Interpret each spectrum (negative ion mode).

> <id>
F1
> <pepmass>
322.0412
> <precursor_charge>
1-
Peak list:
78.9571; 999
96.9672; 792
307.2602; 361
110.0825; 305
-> Likely inorganic or metal-containing ion. Confidence 0.65. Observed at 9.9 min. CE 35.

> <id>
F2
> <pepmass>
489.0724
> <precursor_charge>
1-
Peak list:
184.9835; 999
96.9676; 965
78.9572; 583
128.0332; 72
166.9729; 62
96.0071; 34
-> Likely inorganic or metal-containing ion. Confidence 0.80. Observed at 10.0 min. CE 35.

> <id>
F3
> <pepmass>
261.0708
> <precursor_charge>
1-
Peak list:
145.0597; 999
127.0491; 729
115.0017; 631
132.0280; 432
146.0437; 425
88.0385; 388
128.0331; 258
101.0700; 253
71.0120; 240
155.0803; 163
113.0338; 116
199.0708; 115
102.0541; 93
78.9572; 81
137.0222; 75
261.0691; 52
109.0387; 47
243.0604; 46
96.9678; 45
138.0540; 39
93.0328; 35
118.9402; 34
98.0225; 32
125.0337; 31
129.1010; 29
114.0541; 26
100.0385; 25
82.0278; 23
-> Ion formula C9H13N2O7-; adduct and structure open. Observed at 10.4 min. CE 35.

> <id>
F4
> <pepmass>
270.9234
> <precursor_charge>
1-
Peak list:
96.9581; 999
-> Likely inorganic or metal-containing ion. Confidence 0.80. Observed at 10.4 min. CE 35.

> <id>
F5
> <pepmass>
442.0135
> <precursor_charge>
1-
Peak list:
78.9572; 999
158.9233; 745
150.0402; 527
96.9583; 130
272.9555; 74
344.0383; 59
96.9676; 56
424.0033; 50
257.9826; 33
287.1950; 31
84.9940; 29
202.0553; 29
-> [M-H]- of C10H15N5O11P2, probably Guanosine diphosphate, Nc1nc(=O)c2ncn(C3OC(COP(=O)(O)OP(=O)(O)O)C(O)C3O)c2[nH]1. Some main peaks are unassigned, so the spectrum may be mixed. Observed at 10.5 min. CE 35.

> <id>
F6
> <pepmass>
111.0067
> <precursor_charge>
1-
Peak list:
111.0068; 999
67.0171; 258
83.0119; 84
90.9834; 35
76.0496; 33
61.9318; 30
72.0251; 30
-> Mass differences fit CO to 83.0119, CO2 to 67.0171. Formula: undetermined. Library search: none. Observed at 10.9 min. CE 35.

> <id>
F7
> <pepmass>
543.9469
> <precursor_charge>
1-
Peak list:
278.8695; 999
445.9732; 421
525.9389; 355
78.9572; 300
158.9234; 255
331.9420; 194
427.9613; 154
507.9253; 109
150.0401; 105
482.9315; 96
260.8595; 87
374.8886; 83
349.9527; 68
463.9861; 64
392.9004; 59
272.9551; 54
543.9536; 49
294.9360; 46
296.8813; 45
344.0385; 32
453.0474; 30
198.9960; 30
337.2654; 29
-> Likely inorganic or metal-containing ion. Confidence 0.80. Observed at 11.7 min. CE 35.

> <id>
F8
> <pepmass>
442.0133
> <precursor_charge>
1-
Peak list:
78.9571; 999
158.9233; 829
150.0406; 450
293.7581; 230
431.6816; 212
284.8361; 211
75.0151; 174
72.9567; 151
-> Ion formula C10H14N5O11P2-; adduct and structure open. This scan alone may not settle the call. Some main peaks are unassigned, so the spectrum may be mixed. Observed at 12.1 min. CE 35.

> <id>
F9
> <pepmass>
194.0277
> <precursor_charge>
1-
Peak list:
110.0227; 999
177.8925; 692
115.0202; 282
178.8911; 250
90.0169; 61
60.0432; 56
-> Likely inorganic or metal-containing ion. This scan alone may not settle the call. Confidence 0.78. Observed at 12.4 min. CE 35.

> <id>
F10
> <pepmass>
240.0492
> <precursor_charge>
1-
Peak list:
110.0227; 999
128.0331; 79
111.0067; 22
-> C10H10NO6-; most likely C10H11NO6 as [M-H]-. No structure assigned. This scan alone may not settle the call. Confidence 0.75. Observed at 12.5 min. CE 35.

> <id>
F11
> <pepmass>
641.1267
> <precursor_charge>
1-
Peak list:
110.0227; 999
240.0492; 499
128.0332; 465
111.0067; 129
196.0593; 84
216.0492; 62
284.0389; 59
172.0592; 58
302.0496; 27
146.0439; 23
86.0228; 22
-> C22H29N2O20-; most likely C11H15NO10 as [2M-H]-. No structure assigned. This ion alone may not settle the call. Confidence 0.85. Observed at 12.5 min. CE 35.

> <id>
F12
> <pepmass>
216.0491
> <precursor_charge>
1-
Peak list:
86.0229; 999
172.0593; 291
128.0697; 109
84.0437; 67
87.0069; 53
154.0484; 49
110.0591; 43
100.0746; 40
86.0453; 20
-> C8H10NO6-; most likely C8H11NO6 as [M-H]-. No structure assigned. Observed at 12.6 min. CE 35.

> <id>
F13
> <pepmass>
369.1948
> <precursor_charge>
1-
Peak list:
131.0804; 999
173.1021; 511 "C4H14N4NaO2-"
156.0757; 86 "C4H11N3NaO2-"
196.0553; 45
310.1356; 39
154.9577; 31
-> Best ion formula, uncertain: C12H26N8NaO4-. This ion alone may not settle the call. Confidence 0.90. Observed at 13.1 min. CE 35.

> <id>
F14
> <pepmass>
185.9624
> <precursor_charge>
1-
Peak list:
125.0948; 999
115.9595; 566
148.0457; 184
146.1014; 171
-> Likely inorganic or metal-containing ion. This scan alone may not settle the call. Confidence 0.78. Observed at 13.3 min. CE 35.

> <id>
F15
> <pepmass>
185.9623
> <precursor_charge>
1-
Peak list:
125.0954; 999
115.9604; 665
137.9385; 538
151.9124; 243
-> Likely inorganic or metal-containing ion. Confidence 0.65. Observed at 13.8 min. CE 35.

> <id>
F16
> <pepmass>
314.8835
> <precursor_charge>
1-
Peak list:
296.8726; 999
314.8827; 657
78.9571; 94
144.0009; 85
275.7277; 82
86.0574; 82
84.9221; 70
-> Likely inorganic or metal-containing ion. Confidence 0.65. Observed at 14.9 min. CE 35.

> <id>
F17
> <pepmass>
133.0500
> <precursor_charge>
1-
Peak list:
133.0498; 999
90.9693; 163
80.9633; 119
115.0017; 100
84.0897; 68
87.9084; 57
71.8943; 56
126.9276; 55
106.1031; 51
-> Best ion formula, uncertain: C5H9O4-. Observed at 15.3 min. CE 35.

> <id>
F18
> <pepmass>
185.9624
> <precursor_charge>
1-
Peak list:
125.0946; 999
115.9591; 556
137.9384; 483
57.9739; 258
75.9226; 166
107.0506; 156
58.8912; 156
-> Likely inorganic or metal-containing ion. Confidence 0.80. Observed at 15.4 min. CE 35.

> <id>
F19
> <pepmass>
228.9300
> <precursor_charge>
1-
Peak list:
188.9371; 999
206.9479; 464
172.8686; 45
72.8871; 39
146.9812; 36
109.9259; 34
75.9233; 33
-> Likely inorganic or metal-containing ion. Confidence 0.65. Observed at 15.5 min. CE 35.

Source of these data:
Organism: Mus musculus
Acquired on: Thermo Q Exactive Orbitrap
Run details: material: fetal brain; health: normal pregnancy (euglycemic); time: embryonic day 18; treatment: 13C-glucose infusion of dam for 3 hours; genotype: wild type dam; chromatography: HILIC; SeQuant ZIC-HILIC (150 x 2.1mm,5um)
Data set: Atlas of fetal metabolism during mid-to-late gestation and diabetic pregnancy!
